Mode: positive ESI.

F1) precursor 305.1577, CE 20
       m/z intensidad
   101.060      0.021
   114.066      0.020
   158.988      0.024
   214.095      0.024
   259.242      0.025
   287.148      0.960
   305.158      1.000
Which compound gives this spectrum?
Tentative composition C12H26NaO7+.
Fragment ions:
  305.158 = C12H26NaO7+ (precursor)
  287.148 = C12H24NaO6+

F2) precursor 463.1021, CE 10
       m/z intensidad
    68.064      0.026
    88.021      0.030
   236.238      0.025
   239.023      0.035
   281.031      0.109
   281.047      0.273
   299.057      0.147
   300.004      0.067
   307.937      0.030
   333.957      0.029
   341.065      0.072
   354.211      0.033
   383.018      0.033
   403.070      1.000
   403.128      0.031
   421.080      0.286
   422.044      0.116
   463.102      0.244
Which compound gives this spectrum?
Tentative formulas, best first: C20H20ClN4O7+ (score 0.11, explains 65%).

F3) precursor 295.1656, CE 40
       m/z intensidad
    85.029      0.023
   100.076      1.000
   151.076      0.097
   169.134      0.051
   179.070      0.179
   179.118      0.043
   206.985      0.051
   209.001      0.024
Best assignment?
Likely formula C15H22N2O4 ([M+H]+, ion C15H23N2O4+). Class: Pyrans.
Fragment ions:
  179.118 = C10H15N2O+
  179.070 = C10H11O3+
  169.134 = C9H17N2O+
  151.076 = C9H11O2+
  100.076 = C5H10NO+

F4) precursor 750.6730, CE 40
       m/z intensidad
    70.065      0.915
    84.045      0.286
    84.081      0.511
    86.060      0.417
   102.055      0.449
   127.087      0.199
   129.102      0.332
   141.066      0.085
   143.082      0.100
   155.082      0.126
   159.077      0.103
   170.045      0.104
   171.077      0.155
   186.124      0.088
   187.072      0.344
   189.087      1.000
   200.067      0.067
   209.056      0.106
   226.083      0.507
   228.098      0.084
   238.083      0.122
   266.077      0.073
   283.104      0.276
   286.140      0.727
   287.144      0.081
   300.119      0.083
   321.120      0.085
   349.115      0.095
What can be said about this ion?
Tentative formulas, best first: C45H88N3O5+ (score 0.63, explains 92%). If C45H88N3O5+: fragment formulas: 286.140 C12H20N3O5+, 228.098 C9H14N3O4+, 226.083 C9H12N3O4+, 209.056 C9H9N2O4+, 200.067 C7H10N3O4+, 189.087 C7H13N2O4+, 187.072 C7H11N2O4+, 186.124 C8H16N3O2+, 171.077 C7H11N2O3+, 170.045 C7H8NO4+, 159.077 C6H11N2O3+, 155.082 C7H11N2O2+, 143.082 C6H11N2O2+, 141.066 C6H9N2O2+, 129.102 C6H13N2O+, 127.087 C6H11N2O+, 102.055 C4H8NO2+, 86.060 C4H8NO+, 84.081 C5H10N+, 84.045 C4H6NO+, 70.065 C4H8N+.

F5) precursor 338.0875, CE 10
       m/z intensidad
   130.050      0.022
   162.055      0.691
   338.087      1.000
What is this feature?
Tentative composition C15H16NO8+.
Fragment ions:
  338.087 = C15H16NO8+ (precursor)
  162.055 = C9H8NO2+
Possible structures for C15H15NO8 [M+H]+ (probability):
  O=C(O)C1OC(Oc2cc(O)c3ncccc3c2)C(O)C(O)C1O 0.18
  O=C(O)C1OC(Oc2cnc3c(O)cccc3c2)C(O)C(O)C1O 0.08
  O=C(O)C1OC(Oc2ccnc3c(O)cccc23)C(O)C(O)C1O 0.08
  O=C(O)C1OC(Oc2ccc3cccnc3c2O)C(O)C(O)C1O 0.06
  other 0.60

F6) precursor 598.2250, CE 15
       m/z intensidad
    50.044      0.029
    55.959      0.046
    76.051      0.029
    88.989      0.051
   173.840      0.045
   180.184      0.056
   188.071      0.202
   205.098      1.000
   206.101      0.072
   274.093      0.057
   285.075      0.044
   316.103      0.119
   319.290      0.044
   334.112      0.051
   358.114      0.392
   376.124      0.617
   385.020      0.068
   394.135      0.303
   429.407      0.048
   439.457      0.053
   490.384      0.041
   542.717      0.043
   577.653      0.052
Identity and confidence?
Tentative formulas, best first: C26H36N3O13+ (score 0.38, explains 61%).

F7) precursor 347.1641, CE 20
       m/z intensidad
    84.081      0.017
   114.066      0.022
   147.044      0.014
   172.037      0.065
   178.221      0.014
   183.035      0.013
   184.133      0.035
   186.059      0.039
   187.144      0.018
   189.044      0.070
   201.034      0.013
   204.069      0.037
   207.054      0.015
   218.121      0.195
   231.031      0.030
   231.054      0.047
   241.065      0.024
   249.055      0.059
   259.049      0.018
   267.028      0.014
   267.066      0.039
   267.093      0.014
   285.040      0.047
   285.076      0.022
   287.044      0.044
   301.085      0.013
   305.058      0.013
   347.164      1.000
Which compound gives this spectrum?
Likely formula C15H26N2O5S ([M+H]+, ion C15H27N2O5S+). This scan alone may not settle the call.
Fragment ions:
  347.164 = C15H27N2O5S+ (precursor)
  249.055 = C8H13N2O5S+
  218.121 = C10H20NO2S+
  204.069 = C8H14NO3S+
  201.034 = C7H9N2O3S+
  187.144 = C9H19N2O2+
  186.059 = C8H12NO2S+
  184.133 = C10H18NO2+
  172.037 = C7H8O5+•
  147.044 = C9H7O2+
  84.081 = C5H10N+

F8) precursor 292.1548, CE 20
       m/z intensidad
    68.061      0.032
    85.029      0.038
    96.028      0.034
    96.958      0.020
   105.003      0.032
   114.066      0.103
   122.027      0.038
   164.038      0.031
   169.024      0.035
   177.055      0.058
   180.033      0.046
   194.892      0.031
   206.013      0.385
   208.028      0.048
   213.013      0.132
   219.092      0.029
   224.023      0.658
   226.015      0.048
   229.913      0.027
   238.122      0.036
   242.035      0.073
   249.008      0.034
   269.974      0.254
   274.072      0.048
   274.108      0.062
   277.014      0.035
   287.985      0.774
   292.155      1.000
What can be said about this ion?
Tentative composition C16H22NO4+. This scan alone may not settle the call. Some main peaks are unassigned, so the spectrum may be mixed.

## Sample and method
Species named by the depositors: Homo sapiens
Study: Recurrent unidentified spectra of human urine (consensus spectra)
